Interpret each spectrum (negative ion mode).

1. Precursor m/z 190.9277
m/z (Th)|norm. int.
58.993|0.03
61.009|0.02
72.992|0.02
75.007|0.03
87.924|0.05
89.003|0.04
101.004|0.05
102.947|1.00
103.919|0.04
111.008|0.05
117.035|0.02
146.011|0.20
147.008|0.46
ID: Likely inorganic or metal-containing ion. A better scan would help confirm this. It comes off at 0.0 min. Collision energy 30.

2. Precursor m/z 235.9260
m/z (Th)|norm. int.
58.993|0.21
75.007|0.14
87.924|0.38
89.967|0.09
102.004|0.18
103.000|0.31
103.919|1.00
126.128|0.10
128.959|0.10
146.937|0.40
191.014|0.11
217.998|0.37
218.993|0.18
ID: Probably not a sample metabolite as such: iron adduct ion, FeC4H4O8-. It comes off at 0.1 min. Collision energy 30.

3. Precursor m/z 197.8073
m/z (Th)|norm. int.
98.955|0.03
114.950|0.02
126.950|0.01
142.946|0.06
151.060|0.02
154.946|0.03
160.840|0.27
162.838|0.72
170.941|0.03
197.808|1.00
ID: Likely inorganic or metal-containing ion. It comes off at 0.2 min. Collision energy 30.

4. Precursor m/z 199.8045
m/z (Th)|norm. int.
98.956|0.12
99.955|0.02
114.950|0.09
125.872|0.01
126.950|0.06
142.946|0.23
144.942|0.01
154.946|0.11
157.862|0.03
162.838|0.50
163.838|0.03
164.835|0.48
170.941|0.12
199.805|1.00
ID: Likely inorganic or metal-containing ion. It comes off at 0.4 min. Collision energy 30.

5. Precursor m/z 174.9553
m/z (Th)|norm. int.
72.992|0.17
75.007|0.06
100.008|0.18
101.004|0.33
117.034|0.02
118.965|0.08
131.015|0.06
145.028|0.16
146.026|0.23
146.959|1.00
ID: Precursor loses CO to 146.959. It comes off at 0.4 min. Collision energy 30.

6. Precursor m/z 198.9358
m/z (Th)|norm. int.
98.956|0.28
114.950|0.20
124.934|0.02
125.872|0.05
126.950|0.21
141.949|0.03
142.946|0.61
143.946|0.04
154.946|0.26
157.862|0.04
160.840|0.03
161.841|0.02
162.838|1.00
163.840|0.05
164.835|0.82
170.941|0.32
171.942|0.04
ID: Likely inorganic or metal-containing ion. It comes off at 0.4 min. Collision energy 30.

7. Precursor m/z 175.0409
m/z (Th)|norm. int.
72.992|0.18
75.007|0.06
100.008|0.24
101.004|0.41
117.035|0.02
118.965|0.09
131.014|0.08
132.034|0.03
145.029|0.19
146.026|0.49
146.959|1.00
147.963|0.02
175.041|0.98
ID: Precursor loses CH2O to 145.029, C2H5NO2 to 100.008. It comes off at 0.4 min. Collision energy 30.

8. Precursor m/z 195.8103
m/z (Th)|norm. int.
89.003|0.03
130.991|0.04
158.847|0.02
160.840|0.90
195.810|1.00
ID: Likely inorganic or metal-containing ion. It comes off at 0.6 min. Collision energy 30.

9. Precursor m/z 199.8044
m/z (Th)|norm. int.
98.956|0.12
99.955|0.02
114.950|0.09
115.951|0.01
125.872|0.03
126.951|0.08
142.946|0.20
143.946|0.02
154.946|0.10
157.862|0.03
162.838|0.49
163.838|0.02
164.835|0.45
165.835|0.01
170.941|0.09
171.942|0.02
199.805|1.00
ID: Likely inorganic or metal-containing ion. It comes off at 0.8 min. Collision energy 30.

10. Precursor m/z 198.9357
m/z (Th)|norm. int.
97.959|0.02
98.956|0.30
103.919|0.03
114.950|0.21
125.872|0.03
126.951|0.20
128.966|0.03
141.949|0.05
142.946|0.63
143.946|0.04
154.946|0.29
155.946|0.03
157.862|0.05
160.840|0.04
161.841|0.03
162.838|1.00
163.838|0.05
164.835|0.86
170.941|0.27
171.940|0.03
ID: Likely inorganic or metal-containing ion. It comes off at 0.8 min. Collision energy 30.

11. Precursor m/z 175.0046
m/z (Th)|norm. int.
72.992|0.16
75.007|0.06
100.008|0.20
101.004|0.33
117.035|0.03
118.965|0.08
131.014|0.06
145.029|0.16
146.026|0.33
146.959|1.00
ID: Precursor loses C2H2O3 to 101.004. It comes off at 0.8 min. Collision energy 30.

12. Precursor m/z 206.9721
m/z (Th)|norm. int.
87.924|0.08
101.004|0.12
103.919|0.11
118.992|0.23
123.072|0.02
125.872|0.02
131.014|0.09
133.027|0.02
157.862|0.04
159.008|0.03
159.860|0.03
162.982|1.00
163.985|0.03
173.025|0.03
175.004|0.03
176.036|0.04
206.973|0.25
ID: Likely inorganic or metal-containing ion. It comes off at 0.9 min. Collision energy 30.

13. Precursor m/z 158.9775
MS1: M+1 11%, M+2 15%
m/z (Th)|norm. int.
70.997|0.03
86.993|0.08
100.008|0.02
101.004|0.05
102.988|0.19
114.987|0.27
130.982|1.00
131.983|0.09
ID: Precursor loses CO to 130.982, CO2 to 114.987. It comes off at 1.0 min. Collision energy 30.

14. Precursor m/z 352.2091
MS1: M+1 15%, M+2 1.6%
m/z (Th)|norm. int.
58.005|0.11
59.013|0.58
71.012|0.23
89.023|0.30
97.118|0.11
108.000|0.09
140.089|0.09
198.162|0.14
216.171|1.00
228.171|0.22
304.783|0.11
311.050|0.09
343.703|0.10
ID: Tentative formulas, best first: C14H30N3O7-, score 0.67. Under C14H30N3O7-: fragments: 228.171 C11H22N3O2-, 89.023 C3H5O3-, 59.013 C2H3O2-. It comes off at 1.0 min. Collision energy 30.

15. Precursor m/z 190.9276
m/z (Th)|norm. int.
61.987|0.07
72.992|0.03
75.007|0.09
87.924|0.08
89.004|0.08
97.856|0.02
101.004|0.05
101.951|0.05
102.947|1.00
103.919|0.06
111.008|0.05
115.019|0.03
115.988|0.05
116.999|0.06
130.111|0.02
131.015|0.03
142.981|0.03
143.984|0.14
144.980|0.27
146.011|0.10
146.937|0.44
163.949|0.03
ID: Likely inorganic or metal-containing ion. It comes off at 1.0 min. Collision energy 30.

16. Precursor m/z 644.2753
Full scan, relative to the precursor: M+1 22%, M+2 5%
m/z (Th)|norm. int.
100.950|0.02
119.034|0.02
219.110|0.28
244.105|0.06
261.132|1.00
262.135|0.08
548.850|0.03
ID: Unknown. It comes off at 1.0 min. Collision energy 30.

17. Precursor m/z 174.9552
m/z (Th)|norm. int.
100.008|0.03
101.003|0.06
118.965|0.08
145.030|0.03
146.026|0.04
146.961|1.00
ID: Probably not a sample metabolite as such: calcium adduct ion, CaC3H3O6-. A better scan would help confirm this. It comes off at 1.0 min. Collision energy 30.

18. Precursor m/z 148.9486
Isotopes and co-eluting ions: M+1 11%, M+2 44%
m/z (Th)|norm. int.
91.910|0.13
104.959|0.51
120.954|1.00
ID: Likely inorganic or metal-containing ion. It comes off at 1.0 min. Collision energy 30.

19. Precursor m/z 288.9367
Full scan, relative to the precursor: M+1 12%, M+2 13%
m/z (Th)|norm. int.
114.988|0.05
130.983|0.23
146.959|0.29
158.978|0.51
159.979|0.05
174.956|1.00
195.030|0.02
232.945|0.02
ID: Likely inorganic or metal-containing ion. It comes off at 1.0 min. Collision energy 30.

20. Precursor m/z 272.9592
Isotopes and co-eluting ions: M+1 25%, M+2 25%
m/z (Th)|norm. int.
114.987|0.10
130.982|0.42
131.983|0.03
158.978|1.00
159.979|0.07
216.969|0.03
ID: Likely inorganic or metal-containing ion. It comes off at 1.0 min. Collision energy 30.

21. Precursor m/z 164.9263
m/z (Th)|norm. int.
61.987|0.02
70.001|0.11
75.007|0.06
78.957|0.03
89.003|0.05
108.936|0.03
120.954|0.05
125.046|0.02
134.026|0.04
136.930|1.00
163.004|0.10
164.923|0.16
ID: Likely inorganic or metal-containing ion. It comes off at 1.0 min. Collision energy 30.

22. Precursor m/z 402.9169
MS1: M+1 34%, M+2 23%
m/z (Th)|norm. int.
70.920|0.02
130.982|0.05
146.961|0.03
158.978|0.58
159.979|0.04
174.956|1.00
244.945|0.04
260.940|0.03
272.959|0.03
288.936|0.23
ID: Likely inorganic or metal-containing ion. It comes off at 1.0 min. Collision energy 30.

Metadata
Organism or sample type: Homo sapiens
Acquired on: Agilent 6545 QTOF
Strain: MDA-MB-231
Genotype: control (empty vector)
Material: breast cancer cells
Extract: 80% methanol
Sample: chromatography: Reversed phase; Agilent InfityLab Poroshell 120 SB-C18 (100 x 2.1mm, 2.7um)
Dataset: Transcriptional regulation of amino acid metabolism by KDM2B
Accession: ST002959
